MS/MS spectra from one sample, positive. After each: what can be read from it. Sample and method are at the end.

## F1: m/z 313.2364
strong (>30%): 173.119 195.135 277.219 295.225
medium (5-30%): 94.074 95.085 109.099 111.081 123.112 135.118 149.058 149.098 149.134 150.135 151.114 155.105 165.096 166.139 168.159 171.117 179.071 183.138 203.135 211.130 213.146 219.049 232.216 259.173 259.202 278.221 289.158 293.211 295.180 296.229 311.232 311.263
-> Ion formula C18H33O4+; adduct and structure open. Observed at 4.2 min.

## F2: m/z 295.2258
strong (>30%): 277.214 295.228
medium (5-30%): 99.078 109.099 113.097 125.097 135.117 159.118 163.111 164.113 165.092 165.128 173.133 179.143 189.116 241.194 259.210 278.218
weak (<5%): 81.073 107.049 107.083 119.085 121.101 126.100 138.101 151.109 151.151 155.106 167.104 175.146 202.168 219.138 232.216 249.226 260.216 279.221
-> Ion C18H31O3+, likely [M+H]+ of C18H30O3; structure open. Confidence 0.83. Observed at 4.2 min.
Peak assignments: 295.228 precursor; 277.214 C18H29O2+ (loss of H2O); 241.194 C18H25+ (loss of 3 H2O); 179.143 C12H19O+; 165.128 C11H17O+; 165.092 C10H13O2+; 163.111 C11H15O+; 135.117 C10H15+; 125.097 C8H13O+; 113.097 C7H13O+; 107.049 C7H7O+

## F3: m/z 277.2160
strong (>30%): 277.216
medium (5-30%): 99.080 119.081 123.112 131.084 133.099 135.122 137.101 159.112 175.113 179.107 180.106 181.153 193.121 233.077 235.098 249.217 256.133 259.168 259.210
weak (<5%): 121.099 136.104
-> Ion C18H29O2+, likely [M+H]+ of C18H28O2; structure open. Observed at 4.2 min.

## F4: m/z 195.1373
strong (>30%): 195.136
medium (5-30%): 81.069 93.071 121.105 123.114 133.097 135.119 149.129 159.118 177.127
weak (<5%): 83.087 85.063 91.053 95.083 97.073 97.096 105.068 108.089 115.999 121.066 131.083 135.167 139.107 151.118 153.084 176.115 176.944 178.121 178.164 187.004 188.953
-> Losses from the precursor: H2O to 177.127. Fragments with one fitting formula: 121.066 C8H9O+, 93.071 C7H9+, 83.087 C6H11+. Observed at 4.2 min.

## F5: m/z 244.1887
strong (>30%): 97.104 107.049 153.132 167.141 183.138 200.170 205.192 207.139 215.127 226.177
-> Best ion formula, uncertain: C13H26NO3+. This scan alone may not settle the call. Much of the strong signal is not assigned to this ion. Observed at 4.1 min.

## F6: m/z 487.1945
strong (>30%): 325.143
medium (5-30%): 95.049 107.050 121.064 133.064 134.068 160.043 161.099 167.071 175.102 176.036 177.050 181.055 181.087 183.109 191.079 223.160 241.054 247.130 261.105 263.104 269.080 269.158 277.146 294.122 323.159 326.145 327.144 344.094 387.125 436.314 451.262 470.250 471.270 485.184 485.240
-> Losses from the precursor: C6H10O5 to 325.143. Fragments with one fitting formula: 107.050 C7H7O+. Observed at 4.0 min.

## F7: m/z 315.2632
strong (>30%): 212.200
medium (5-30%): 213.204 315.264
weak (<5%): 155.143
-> [M+H]+ of C17H34N2O3; best candidate, uncertain: 2-[3-(decanoylamino)propyl-dimethylazaniumyl]acetate, CCCCCCCCCC(=O)NCCC[N+](C)(C)CC(=O)[O-]. Confidence 0.54. Observed at 4.0 min.
Possible structures for C17H34N2O3 [M+H]+ (probability): 2-[3-(decanoylamino)propyl-dimethylazaniumyl]acetate, CCCCCCCCCC(=O)NCCC[N+](C)(C)CC(=O)[O-] (0.54); not listed (0.46)
Peak assignments: 315.264 precursor; 212.200 C13H26NO+

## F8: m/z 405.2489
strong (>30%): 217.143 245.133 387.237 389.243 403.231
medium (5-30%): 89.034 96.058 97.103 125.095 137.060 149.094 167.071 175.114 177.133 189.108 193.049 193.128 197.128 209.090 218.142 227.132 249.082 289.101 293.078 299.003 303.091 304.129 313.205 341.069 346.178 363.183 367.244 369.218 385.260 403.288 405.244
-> Ion formula C20H37O8+; adduct and structure open. This scan alone may not settle the call. Observed at 4.2 min.

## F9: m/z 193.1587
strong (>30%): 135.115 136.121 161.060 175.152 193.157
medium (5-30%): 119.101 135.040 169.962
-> Ion formula C13H21O+; adduct and structure open. This scan alone may not settle the call. Observed at 3.9 min.

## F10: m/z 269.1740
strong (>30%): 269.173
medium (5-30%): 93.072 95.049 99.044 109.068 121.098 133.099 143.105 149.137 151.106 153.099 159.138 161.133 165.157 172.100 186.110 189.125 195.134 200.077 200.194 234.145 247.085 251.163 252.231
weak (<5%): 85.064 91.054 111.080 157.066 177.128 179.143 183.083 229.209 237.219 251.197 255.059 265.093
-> Best ion formula, uncertain: C15H25O4+. Observed at 4.0 min.

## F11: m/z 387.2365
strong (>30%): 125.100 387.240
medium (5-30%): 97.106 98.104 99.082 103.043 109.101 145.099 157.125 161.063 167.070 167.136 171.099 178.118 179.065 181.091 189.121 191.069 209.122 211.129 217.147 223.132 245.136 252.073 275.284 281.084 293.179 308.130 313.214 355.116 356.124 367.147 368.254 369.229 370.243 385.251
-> Best ion formula, uncertain: C20H35O7+. This ion alone may not settle the call. Much of the strong signal is not assigned to this ion. Observed at 4.1 min.

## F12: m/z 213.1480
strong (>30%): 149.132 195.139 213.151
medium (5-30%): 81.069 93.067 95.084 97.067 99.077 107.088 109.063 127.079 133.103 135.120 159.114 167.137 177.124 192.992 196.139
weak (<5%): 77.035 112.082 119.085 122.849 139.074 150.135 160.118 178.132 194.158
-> Ion C12H21O3+, likely [M+H]+ of C12H20O3; structure open. This scan alone may not settle the call. Confidence 0.73. Observed at 4.2 min.
Peak assignments: 213.151 precursor; 195.139 C12H19O2+ (loss of H2O); 149.132 C11H17+ (loss of CH2O2 + H2O); 119.085 C9H11+ (loss of C3H10O3); 109.063 C7H9O+; 81.069 C6H9+

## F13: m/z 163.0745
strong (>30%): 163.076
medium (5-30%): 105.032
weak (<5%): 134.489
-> Best ion formula, uncertain: C10H11O2+. This scan alone may not settle the call. Observed at 4.0 min.

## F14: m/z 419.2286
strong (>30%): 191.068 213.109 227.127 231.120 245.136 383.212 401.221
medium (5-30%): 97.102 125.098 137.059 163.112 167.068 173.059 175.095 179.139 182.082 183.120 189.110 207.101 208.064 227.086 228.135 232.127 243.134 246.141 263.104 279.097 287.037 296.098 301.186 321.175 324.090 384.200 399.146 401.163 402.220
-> Ion formula C20H35O9+; adduct and structure open. This scan alone may not settle the call. Much of the strong signal is not assigned to this ion. Observed at 4.1 min.

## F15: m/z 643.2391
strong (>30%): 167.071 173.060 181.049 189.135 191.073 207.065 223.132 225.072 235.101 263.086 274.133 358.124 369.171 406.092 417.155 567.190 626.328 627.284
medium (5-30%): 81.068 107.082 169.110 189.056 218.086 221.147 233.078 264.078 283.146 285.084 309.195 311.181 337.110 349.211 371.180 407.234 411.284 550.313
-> Ion C33H39O13+, likely [M+H]+ of C33H38O13; structure open. This scan alone may not settle the call. Confidence 0.70. Observed at 4.0 min.
Peak assignments: 417.155 C22H25O8+; 407.234 C30H31O+; 369.171 C22H25O5+; 337.110 C13H21O10+; 311.181 C24H23+; 283.146 C22H19+; 263.086 C21H11+; 223.132 C13H19O3+; 207.065 C11H11O4+; 189.056 C11H9O3+; 181.049 C9H9O4+; 173.060 C11H9O2+; 167.071 C9H11O3+

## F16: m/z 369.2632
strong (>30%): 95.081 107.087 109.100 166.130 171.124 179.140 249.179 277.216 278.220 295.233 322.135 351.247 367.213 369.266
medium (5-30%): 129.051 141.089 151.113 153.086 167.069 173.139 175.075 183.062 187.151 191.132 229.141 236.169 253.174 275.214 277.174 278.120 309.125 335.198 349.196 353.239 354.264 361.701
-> Best ion formula, uncertain: C21H37O5+. Much of the strong signal is not assigned to this ion. Observed at 4.0 min.

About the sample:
Source: Homo sapiens
Mass spectrometer: maXis
Preparation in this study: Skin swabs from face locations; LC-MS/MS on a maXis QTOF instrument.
This injection: material: facial skin swab; time: day 1, 24 hours after first use; treatment: Colgate facial cleanser
Data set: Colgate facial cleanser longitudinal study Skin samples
Keywords: Facial cleanser, skin, temporal
Repository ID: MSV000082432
